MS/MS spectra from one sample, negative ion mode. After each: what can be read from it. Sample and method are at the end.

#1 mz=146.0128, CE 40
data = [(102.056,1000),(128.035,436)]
No annotation. The spectrum may be mixed. RT 9.1 min.

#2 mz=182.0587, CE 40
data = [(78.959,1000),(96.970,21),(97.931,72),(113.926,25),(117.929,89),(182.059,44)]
Likely inorganic or metal-containing ion. Estimated probability 0.80. The spectrum may be mixed. RT 9.1 min.

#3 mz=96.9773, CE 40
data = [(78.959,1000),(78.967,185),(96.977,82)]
Likely inorganic or metal-containing ion. This scan alone may not settle the call. Estimated probability 0.78. The spectrum may be mixed. RT 9.1 min.

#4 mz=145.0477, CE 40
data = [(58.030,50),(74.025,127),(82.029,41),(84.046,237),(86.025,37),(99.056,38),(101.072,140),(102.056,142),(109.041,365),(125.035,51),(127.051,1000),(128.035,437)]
Low-mass fragments fit 74.025 C2H4NO2-. The spectrum may be mixed. RT 9.0 min.

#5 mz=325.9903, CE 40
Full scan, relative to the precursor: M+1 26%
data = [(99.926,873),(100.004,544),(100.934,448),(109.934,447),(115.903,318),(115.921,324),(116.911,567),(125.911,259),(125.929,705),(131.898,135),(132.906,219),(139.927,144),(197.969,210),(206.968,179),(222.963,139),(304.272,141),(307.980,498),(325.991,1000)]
Likely inorganic or metal-containing ion. Estimated probability 0.80. RT 9.0 min.

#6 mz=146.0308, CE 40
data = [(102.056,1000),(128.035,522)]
No annotation. The spectrum may be mixed. RT 9.0 min.

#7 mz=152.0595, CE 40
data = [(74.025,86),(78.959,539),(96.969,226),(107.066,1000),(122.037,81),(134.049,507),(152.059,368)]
Precursor loses H2O to 134.049. RT 9.2 min.

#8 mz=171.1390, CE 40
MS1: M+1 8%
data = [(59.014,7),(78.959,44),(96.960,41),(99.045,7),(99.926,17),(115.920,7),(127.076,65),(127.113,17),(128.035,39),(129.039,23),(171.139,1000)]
Likely formula C10H20O2 ([M-H]-, ion C10H19O2-). RT 9.1 min.

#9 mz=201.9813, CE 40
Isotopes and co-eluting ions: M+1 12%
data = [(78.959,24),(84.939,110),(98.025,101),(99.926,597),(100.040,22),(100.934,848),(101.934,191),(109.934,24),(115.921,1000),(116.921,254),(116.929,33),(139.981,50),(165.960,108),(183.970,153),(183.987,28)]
Likely inorganic or metal-containing ion. Estimated probability 0.80. RT 9.0 min.

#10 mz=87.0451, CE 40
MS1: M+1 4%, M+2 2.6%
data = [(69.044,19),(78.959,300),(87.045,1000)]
Best ion formula, uncertain: C4H7O2-. This scan alone may not settle the call. RT 9.0 min.

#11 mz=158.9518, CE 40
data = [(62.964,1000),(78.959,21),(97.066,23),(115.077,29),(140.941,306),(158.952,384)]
Likely inorganic or metal-containing ion. Estimated probability 0.80. RT 9.1 min.

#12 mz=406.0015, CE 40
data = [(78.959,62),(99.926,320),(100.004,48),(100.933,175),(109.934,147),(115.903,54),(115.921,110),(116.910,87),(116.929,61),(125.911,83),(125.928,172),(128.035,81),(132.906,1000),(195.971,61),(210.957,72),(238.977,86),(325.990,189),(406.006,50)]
Likely inorganic or metal-containing ion. Estimated probability 0.80. RT 9.0 min.

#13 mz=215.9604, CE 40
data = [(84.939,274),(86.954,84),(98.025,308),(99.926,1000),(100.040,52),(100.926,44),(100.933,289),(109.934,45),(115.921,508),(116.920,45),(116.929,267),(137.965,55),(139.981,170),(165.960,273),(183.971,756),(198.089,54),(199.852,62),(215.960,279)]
Likely inorganic or metal-containing ion. Estimated probability 0.80. RT 9.0 min.

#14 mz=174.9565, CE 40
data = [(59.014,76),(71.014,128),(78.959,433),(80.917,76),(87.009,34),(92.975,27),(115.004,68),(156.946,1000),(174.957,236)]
Tentatively Medronic acid, O=P(O)(O)CP(=O)(O)O or a related isomer (CH6O6P2, [M-H]-). Class: Organic phosphonic acids and derivatives. Estimated probability 0.51. RT 9.1 min.
Peak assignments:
- 174.957 = precursor
- 156.946 = CH3O5P2-
- 78.959 = O3P-
Chance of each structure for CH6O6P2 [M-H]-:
- Medronic acid, O=P(O)(O)CP(=O)(O)O, p=0.46
- [hydroxy(hydroxymethyl)phosphoryl]phosphonic acid, O=P(O)(O)P(=O)(O)CO, p=0.05
- none of these, p=0.49

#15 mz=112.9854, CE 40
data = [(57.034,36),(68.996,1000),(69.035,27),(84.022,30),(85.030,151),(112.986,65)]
Likely Trifluoroacetic acid, O=C(O)C(F)(F)F (C2HF3O2, [M-H]-). Class: Carboxylic acids and derivatives. Estimated probability 0.81. The spectrum may be mixed. RT 9.1 min.
Peak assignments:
- 112.986 = precursor
- 68.996 = CF3-
Chance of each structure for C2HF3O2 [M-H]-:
- Trifluoroacetic acid, O=C(O)C(F)(F)F, p=0.81
- none of these, p=0.19

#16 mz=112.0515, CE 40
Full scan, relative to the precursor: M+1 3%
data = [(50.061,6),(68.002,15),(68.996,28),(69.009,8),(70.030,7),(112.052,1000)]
Composition C4H6N3O-; not identified further. RT 9.0 min.

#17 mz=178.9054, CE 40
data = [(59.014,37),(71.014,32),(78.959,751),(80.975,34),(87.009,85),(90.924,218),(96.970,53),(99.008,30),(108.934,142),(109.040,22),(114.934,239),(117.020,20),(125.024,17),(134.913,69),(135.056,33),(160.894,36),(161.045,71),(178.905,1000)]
Likely inorganic or metal-containing ion. Estimated probability 0.80. RT 9.2 min.

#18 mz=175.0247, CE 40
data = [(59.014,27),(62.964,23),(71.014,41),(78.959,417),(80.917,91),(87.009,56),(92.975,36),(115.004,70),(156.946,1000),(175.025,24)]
Composition C6H7O6-; not identified further. Some main peaks are unassigned, so the spectrum may be mixed. The spectrum may be mixed. RT 9.0 min.

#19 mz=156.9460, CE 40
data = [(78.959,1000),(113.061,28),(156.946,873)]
Likely inorganic or metal-containing ion. Estimated probability 0.80. The spectrum may be mixed. RT 9.0 min.

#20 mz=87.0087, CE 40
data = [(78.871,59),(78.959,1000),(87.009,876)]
Composition C3H3O3-; not identified further. This scan alone may not settle the call. The spectrum may be mixed. RT 9.1 min.

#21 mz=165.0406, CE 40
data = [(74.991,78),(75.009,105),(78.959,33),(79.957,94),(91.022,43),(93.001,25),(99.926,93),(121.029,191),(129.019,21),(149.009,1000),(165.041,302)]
[M-H]- of C5H10O6; best candidate, uncertain: Xylonic acid, O=C(O)C(O)C(O)C(O)CO. Class: Organooxygen compounds. This scan alone may not settle the call. Estimated probability 0.64. RT 9.1 min.
Peak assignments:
- 165.041 = precursor
- 149.009 = C4H5O6-
- 75.009 = C2H3O3-
Chance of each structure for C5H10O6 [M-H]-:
- Xylonic acid, O=C(O)C(O)C(O)C(O)CO, p=0.64
- none of these, p=0.36

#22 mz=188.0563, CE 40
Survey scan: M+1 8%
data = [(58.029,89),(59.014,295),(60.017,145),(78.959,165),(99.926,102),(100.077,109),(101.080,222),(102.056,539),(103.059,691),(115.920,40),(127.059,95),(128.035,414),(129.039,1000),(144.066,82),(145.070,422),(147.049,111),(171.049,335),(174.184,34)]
Composition C7H10NO5-; not identified further. Some main peaks are unassigned, so the spectrum may be mixed. RT 9.0 min.

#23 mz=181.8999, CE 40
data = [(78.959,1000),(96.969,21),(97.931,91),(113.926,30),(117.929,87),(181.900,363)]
Likely inorganic or metal-containing ion. Estimated probability 0.80. The spectrum may be mixed. RT 9.1 min.

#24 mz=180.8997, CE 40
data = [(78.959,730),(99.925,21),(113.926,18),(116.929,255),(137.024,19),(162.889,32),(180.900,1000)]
Likely inorganic or metal-containing ion. Estimated probability 0.80. RT 9.1 min.

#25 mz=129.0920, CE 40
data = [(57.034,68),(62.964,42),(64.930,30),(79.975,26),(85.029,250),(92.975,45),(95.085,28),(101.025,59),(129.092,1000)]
Likely formula C7H14O2 ([M-H]-, ion C7H13O2-). This scan alone may not settle the call. Estimated probability 0.79. The spectrum may be mixed. RT 9.1 min.
Peak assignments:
- 129.092 = precursor
- 85.029 = C4H5O2-
- 57.034 = C3H5O-
Chance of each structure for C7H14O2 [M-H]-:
- 3,4-dimethyl valeric acid, CC(C)C(C)CC(=O)O, p=0.12
- 2,2-Dimethylpentanoic acid, CCCC(C)(C)C(=O)O, p=0.03
- CCCC(C)CC(=O)O, p=0.03
- none of these, p=0.82

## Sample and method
Acquired on: Thermo Q Exactive HF-X Orbitrap
This injection: method: data-dependent MS/MS, negative mode; run type: pooled QC; material: Brain; chromatography: HILIC; SeQuant ZIC- pHILIC (150 x 2.1mm,5um)
Data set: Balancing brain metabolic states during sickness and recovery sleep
